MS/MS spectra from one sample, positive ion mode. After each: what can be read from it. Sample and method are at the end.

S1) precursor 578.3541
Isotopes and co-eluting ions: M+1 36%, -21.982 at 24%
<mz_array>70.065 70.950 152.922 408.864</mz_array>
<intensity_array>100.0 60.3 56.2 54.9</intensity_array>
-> Best ion formula, uncertain: C29H48N5O7+. A better scan would help confirm this. Much of the strong signal is not assigned to this ion. tR 3.6 min. Collision energy 50.

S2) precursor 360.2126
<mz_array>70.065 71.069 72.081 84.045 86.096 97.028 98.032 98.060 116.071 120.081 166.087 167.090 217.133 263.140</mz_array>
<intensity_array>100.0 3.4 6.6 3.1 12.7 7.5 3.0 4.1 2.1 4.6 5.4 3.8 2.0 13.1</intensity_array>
<annotation>"C4H8N+" "" "C4H10N+" "" "C5H12N+" "C5H5O2+" "" "C5H8NO+" "" "C8H10N+" "C9H12NO2+" "" "" ""</annotation>
-> C16H30N3O6+; most likely C16H29N3O6 as [M+H]+. No structure assigned. The spectrum may be mixed. tR 3.5 min. Collision energy 50.

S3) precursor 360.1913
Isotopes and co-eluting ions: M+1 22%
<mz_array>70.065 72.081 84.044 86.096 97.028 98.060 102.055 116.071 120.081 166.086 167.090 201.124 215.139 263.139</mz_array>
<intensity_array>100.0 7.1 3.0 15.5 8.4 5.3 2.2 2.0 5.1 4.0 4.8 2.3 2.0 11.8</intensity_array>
<annotation>"C4H8N+" "C4H10N+" "" "C5H12N+" "C5H5O2+" "C5H8NO+" "" "" "C8H10N+" "C9H12NO2+" "" "" "" "C14H19N2O3+"</annotation>
-> Likely Pro-Pro-Phe, O=C(O)C(Cc1ccccc1)NC(=O)C1CCCN1C(=O)C1CCCN1 or a close isomer (C19H25N3O4, [M+H]+). Likely class: Polypeptides. tR 3.6 min. Collision energy 50.
Possible structures for C19H25N3O4 [M+H]+ (probability): Pro-Pro-Phe, O=C(O)C(Cc1ccccc1)NC(=O)C1CCCN1C(=O)C1CCCN1 72%; something else 28%

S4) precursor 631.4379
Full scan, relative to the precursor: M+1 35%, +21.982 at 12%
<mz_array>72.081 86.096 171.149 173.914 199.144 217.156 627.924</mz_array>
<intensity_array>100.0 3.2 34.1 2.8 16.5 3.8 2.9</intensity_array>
<annotation>"C4H10N+" "" "C9H19N2O+" "" "C10H19N2O2+" "" ""</annotation>
-> Best ion formula, uncertain: C30H59N6O8+. Likely class: Polypeptides. tR 3.6 min. Collision energy 50.
Possible structures for C15H29N3O4 [2M+H]+ (probability): CC(C)C(N)C(=O)NC(C(=O)NC(C(=O)O)C(C)C)C(C)C 30%; something else 70%

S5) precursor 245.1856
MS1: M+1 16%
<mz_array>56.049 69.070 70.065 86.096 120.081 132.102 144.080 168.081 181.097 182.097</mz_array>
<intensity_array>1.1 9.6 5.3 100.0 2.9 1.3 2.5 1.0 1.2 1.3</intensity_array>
<annotation>"" "C5H9+" "C4H8N+" "C5H12N+" "" "" "" "" "" ""</annotation>
-> Tentatively H-Leu-Ile-OH, CCC(C)C(NC(=O)C(N)CC(C)C)C(=O)O or a related isomer (C12H24N2O3, [M+H]+). Likely class: Carboxylic acids and derivatives. tR 3.6 min. Collision energy 50.

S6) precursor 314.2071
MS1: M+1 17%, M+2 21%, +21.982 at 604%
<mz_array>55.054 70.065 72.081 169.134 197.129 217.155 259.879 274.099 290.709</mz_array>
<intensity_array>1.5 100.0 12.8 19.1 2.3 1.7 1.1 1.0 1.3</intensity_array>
<annotation>"" "C4H8N+" "C4H10N+" "C9H17N2O+" "" "" "" "" ""</annotation>
-> Tentatively Pro-Val-Val, CC(C)C(NC(=O)C(NC(=O)C1CCCN1)C(C)C)C(=O)O or a related isomer (C15H27N3O4, [M+H]+). tR 3.5 min. Collision energy 50.
Possible structures for C15H27N3O4 [M+H]+ (probability): Pro-Val-Val, CC(C)C(NC(=O)C(NC(=O)C1CCCN1)C(C)C)C(=O)O 67%; something else 33%

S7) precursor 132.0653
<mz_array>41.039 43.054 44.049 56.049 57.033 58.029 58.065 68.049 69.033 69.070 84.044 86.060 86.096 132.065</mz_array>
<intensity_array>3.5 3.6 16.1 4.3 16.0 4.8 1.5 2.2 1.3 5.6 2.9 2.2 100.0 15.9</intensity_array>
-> Composition C5H10NO3+; not identified further. Much of the strong signal is not assigned to this ion. The spectrum may be mixed. tR 3.6 min. Collision energy 50.

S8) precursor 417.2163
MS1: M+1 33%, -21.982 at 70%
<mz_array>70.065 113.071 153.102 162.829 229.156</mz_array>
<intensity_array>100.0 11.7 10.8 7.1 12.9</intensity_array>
<annotation>"C4H8N+" "C5H9N2O+" "C8H13N2O+" "" ""</annotation>
-> C18H33N4O5S+; most likely C18H32N4O5S as [M+H]+. No structure assigned. Likely class: Polypeptides. A better scan would help confirm this. tR 3.5 min. Collision energy 50.

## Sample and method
Species: Escherichia coli
Acquired on: Thermo Orbitrap Exploris 240
Material: culture supernatant
Time: 0 h
Strain: clinical isolate
Dose: 4x MIC
Dataset: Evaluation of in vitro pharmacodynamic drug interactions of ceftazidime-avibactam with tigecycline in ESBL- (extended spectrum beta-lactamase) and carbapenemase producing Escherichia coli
